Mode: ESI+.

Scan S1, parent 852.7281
[67.054,15%](C5H7+) [69.070,19%](C5H9+) [71.086,6%](C5H11+) [79.054,5%](C6H7+) [81.070,22%](C6H9+) [83.086,13%](C6H11+) [85.101,5%](C6H13+) [93.070,6%](C7H9+) [95.086,25%](C7H11+) [97.065,6%](C6H9O+) [97.101,10%](C7H13+) [107.086,7%](C8H11+) [109.101,15%](C8H13+) [111.117,6%](C8H15+) [121.101,9%] [123.081,6%] [123.117,10%](C9H15+) [135.117,8%](C10H15+) [137.133,4%] [149.133,4%] [321.279,85%](C21H37O2+) [323.295,100%](C21H39O2+)
Which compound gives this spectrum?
C51H98NO8+; most likely C51H94O8 as [M+NH4]+. No structure assigned. Estimated probability 0.82. Eluted at 12.4 min.

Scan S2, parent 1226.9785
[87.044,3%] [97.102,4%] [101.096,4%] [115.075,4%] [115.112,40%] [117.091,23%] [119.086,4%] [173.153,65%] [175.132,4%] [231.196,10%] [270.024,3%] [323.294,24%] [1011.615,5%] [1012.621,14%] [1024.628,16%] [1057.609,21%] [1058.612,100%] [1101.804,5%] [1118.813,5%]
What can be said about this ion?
Low-mass fragments fit 117.091 C6H13O2+, 115.112 C7H15O+. Eluted at 12.7 min.

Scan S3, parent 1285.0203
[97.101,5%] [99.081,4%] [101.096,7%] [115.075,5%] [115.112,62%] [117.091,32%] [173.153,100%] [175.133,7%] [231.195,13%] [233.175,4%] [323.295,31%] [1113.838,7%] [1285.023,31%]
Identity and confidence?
Low-mass fragments fit 117.091 C6H13O2+, 115.112 C7H15O+, 115.075 C6H11O2+, 101.096 C6H13O+, 97.101 C7H13+. Eluted at 12.4 min.

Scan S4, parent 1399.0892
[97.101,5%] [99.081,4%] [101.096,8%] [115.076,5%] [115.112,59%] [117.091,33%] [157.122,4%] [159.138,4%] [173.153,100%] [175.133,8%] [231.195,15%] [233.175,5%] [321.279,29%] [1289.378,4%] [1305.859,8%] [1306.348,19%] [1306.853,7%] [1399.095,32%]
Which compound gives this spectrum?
Low-mass fragments fit 117.091 C6H13O2+, 115.112 C7H15O+, 115.076 C6H11O2+, 101.096 C6H13O+, 97.101 C7H13+. Eluted at 12.8 min.

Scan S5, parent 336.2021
[55.054,10%](C4H7+) [57.034,12%](C3H5O+) [59.049,14%](C3H7O+) [85.029,12%](C4H5O2+) [95.086,24%](C7H11+) [97.065,99%](C6H9O+) [99.044,40%](C5H7O2+) [101.060,100%](C5H9O2+) [109.065,35%](C7H9O+) [111.044,21%](C6H7O2+) [113.060,11%](C6H9O2+) [115.076,99%](C6H11O2+) [123.080,73%] [125.060,31%](C7H9O2+) [127.076,11%](C7H11O2+) [141.091,10%](C8H13O2+) [143.070,11%](C7H11O3+) [145.050,14%](C6H9O4+) [157.086,19%](C8H13O3+) [169.086,45%](C9H13O3+) [203.091,11%](C9H15O5+) [295.115,13%]
Annotation?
C15H30NO7+; most likely C15H26O7 as [M+NH4]+. No structure assigned. Estimated probability 0.89. Eluted at 12.3 min.

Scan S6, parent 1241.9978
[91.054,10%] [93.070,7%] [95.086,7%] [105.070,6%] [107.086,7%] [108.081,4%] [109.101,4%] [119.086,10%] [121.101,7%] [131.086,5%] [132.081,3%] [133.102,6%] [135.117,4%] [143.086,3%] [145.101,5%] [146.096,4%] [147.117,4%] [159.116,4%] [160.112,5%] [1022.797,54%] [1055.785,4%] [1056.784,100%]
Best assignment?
Low-mass fragments fit 160.112 C11H14N+, 133.102 C10H13+, 131.086 C10H11+, 119.086 C9H11+, 107.086 C8H11+, 105.070 C8H9+, 95.086 C7H11+, 93.070 C7H9+, 91.054 C7H7+. Eluted at 12.5 min.

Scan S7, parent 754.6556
[55.054,7%](C4H7+) [57.070,34%](C4H9+) [67.054,16%](C5H7+) [69.070,13%](C5H9+) [71.086,29%](C5H11+) [81.070,23%](C6H9+) [83.086,17%](C6H11+) [85.101,16%](C6H13+) [95.086,100%](C7H11+) [97.065,8%](C6H9O+) [97.101,13%](C7H13+) [109.101,22%](C8H13+) [111.117,6%](C8H15+) [123.080,8%] [123.117,12%](C9H15+) [137.132,5%](C10H17+) [141.091,8%](C8H13O2+) [159.102,11%](C8H15O3+) [453.357,66%](C27H49O5+) [481.388,52%](C29H53O5+) [509.418,4%] [579.534,43%](C37H71O4+)
Best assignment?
Best ion formula, uncertain: C45H88NO7+. Eluted at 12.8 min.

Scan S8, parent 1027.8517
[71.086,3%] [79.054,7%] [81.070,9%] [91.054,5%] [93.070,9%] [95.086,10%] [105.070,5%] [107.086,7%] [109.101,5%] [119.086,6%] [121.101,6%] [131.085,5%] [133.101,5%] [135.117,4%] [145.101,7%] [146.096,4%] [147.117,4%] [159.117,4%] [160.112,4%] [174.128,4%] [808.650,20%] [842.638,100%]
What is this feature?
Low-mass fragments fit 145.101 C11H13+, 131.085 C10H11+, 119.086 C9H11+, 107.086 C8H11+, 105.070 C8H9+, 95.086 C7H11+, 93.070 C7H9+, 81.070 C6H9+, 79.054 C6H7+. Eluted at 12.5 min.

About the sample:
Source given for the study: environmental samples
MS platform: Q Exactive
Setting: pier surface seawater
Method: positive mode, MS2 DDA, Q Exactive
Material: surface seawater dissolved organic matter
Extract: solid phase extraction (PPL)
Dataset: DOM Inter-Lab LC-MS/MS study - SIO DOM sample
